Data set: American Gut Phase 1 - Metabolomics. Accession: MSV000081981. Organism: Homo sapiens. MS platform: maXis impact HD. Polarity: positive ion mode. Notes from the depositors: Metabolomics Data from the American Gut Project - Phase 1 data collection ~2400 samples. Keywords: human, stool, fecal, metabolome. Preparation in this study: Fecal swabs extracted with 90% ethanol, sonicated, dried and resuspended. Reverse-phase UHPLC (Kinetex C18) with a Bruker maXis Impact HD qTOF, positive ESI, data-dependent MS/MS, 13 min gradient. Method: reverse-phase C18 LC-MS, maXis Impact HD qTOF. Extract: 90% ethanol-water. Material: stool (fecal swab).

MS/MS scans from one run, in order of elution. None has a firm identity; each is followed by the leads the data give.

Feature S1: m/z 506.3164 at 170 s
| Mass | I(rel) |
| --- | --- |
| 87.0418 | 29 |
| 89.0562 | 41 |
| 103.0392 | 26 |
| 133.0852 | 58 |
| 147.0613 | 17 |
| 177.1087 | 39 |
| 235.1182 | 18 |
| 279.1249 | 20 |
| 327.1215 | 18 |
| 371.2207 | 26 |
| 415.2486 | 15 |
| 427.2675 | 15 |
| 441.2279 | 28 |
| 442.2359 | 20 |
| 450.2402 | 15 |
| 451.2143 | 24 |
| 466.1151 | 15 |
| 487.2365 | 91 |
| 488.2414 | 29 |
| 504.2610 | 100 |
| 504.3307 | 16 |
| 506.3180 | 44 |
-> Tentative composition C21H48NO12+. This scan alone may not settle the call. Much of the strong signal is not assigned to this ion.

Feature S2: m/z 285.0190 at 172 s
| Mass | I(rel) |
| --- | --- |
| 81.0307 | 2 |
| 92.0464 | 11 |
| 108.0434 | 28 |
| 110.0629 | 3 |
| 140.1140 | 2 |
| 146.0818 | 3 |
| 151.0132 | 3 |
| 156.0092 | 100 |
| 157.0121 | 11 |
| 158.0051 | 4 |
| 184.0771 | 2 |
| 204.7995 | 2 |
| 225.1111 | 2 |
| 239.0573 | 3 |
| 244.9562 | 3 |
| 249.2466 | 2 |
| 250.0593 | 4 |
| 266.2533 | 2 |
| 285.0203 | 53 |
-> [M+H]+ of C10H9ClN4O2S; best candidate, uncertain: Sulfachloropyridazine, Nc1ccc(S(=O)(=O)Nc2ccc(Cl)nn2)cc1. Likely class: Benzene and substituted derivatives. This scan alone may not settle the call. Estimated probability 0.52.
Peak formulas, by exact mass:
- 108.0434 C6H6NO+
- 156.0092 C4H4N4OS+•
- 285.0203 precursor
Ranked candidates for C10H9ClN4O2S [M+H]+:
- Sulfachloropyridazine, Nc1ccc(S(=O)(=O)Nc2ccc(Cl)nn2)cc1 52%
- Sulfaclozine, Nc1ccc(S(=O)(=O)Nc2cncc(Cl)n2)cc1 33%
- other 15%

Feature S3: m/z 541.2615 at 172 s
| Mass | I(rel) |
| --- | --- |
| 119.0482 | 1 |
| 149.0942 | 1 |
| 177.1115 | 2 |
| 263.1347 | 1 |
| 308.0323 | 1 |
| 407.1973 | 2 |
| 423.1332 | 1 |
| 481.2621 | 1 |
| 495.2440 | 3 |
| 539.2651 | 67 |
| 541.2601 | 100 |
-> Tentative composition C22H46KO12+. Another ion of the same compound would help confirm this.
